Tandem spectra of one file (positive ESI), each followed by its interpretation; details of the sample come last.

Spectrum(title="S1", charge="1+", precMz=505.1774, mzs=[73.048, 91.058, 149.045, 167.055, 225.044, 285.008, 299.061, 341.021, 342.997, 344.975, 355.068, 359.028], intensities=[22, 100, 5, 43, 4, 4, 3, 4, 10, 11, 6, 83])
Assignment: Likely siloxane background ion. RT 2.4 min.

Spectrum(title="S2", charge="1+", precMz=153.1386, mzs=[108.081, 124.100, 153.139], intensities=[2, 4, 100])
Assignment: Losses from the precursor: C2H7N to 108.081. Composition C9H17N2+; not identified further. This scan alone may not settle the call. RT 2.3 min.

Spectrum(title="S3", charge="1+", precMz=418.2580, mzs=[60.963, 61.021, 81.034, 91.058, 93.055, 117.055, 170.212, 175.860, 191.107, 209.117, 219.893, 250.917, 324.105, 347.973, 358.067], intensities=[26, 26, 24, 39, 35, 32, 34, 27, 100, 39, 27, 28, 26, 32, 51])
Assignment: Composition C24H36NO5+; not identified further. This scan alone may not settle the call. Much of the strong signal is not assigned to this ion. RT 2.3 min.

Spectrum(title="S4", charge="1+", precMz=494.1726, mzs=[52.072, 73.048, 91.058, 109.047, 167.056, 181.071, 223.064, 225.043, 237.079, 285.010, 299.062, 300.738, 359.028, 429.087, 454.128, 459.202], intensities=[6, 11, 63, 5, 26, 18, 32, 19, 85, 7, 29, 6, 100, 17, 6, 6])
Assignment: Likely siloxane background ion. RT 2.4 min.

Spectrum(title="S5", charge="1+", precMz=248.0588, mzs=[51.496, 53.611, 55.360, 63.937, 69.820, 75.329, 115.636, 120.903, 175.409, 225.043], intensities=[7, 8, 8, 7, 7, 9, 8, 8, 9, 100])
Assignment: Likely siloxane background ion. This scan alone may not settle the call. RT 2.5 min.

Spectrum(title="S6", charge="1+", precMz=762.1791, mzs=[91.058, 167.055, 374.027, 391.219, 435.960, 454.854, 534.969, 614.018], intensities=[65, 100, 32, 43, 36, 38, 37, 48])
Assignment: Likely siloxane background ion. This scan alone may not settle the call. RT 2.4 min.

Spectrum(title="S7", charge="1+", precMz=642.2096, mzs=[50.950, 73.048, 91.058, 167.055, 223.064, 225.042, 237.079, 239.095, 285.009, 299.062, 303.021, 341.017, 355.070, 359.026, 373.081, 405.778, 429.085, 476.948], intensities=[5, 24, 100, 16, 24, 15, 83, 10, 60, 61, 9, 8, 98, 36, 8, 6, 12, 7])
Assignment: Likely siloxane background ion. RT 2.3 min.

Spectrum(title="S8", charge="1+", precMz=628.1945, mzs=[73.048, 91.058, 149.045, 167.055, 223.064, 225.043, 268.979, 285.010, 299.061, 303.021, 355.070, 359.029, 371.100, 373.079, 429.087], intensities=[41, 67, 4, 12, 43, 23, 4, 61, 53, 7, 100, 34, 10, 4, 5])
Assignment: Likely siloxane background ion. RT 2.4 min.

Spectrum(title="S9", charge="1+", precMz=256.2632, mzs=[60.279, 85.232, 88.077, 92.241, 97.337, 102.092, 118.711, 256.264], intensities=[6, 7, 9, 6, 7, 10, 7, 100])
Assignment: Main product ions: 102.092 C5H12NO+, 88.077 C4H10NO+. Ion C16H34NO+, likely [M+H]+ of C16H33NO; structure open. RT 2.5 min.

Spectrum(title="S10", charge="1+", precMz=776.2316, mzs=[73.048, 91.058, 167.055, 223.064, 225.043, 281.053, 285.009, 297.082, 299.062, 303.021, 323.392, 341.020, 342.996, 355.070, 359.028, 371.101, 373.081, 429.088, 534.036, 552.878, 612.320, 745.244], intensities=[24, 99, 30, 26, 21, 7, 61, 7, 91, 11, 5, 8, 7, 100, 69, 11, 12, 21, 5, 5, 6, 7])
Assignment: Likely siloxane background ion. RT 2.4 min.

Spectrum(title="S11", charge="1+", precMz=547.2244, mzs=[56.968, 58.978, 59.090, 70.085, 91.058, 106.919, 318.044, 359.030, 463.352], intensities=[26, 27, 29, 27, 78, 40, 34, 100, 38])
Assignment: Likely siloxane background ion. This scan alone may not settle the call. RT 2.4 min.

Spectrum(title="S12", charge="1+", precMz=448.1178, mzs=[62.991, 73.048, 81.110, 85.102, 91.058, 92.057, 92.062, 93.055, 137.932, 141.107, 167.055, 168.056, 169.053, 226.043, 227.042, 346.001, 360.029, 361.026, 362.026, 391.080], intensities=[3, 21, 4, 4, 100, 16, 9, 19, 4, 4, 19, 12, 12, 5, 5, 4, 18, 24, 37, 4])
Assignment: Likely metal adduct ion. RT 2.3 min.

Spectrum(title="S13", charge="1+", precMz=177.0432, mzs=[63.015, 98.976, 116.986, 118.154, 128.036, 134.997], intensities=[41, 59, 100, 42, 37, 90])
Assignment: Likely calcium adduct ion: CaC5H13O4+. RT 2.4 min.

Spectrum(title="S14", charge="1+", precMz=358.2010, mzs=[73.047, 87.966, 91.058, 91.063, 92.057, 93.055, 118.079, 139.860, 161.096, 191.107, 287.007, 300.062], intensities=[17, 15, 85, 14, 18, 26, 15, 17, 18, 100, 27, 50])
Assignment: [M+NH4]+ of C21H24O4: Bisphenol A diglycidyl ether, CC(C)(c1ccc(OCC2CO2)cc1)c1ccc(OCC2CO2)cc1. Much of the strong signal is not assigned to this ion. RT 2.4 min.

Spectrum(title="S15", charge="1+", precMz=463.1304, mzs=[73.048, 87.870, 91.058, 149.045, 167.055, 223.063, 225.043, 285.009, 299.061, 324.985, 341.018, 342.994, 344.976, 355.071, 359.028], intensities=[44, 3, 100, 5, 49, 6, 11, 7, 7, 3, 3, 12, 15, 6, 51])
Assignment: Tentative composition C23H22F3N2O3S+. RT 2.4 min.

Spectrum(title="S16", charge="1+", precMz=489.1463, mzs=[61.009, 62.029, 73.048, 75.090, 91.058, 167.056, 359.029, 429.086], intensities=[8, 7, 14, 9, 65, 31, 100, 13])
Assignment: Likely siloxane background ion. RT 2.4 min.

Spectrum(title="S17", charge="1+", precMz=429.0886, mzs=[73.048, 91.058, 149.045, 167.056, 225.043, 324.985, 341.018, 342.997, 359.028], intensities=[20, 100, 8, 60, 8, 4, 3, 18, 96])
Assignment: Likely siloxane background ion. RT 2.4 min.

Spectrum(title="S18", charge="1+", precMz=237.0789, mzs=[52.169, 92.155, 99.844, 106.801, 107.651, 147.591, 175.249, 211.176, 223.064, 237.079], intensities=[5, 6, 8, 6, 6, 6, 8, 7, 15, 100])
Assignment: Likely siloxane background ion. This scan alone may not settle the call. RT 2.4 min.

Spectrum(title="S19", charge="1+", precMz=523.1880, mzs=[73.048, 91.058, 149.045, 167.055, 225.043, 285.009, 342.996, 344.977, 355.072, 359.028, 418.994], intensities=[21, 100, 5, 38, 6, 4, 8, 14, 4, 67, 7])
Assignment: Likely siloxane background ion. RT 2.3 min.

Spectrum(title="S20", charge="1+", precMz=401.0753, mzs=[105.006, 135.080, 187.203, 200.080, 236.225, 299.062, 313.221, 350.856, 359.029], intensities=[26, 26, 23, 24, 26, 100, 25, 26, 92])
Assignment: Likely siloxane background ion. RT 2.3 min.

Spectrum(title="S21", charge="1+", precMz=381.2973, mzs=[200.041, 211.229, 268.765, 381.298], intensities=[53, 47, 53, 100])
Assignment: Composition C21H42NaO4+; not identified further. This ion alone may not settle the call. Much of the strong signal is not assigned to this ion. RT 2.5 min.

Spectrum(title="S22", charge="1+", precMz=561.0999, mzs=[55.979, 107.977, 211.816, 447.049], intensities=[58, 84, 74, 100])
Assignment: Likely inorganic or metal-containing ion. RT 2.4 min.

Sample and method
Organism or sample type: Homo sapiens
MS platform: Thermo Scientific Q Exactive Orbitrap
Treatment: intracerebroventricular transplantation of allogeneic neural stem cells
Material: cerebrospinal fluid
Clinical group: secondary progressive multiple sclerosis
Time: 12 months after transplantation
Method: lipidomics positive mode
Run details: time group: FU12
Dataset: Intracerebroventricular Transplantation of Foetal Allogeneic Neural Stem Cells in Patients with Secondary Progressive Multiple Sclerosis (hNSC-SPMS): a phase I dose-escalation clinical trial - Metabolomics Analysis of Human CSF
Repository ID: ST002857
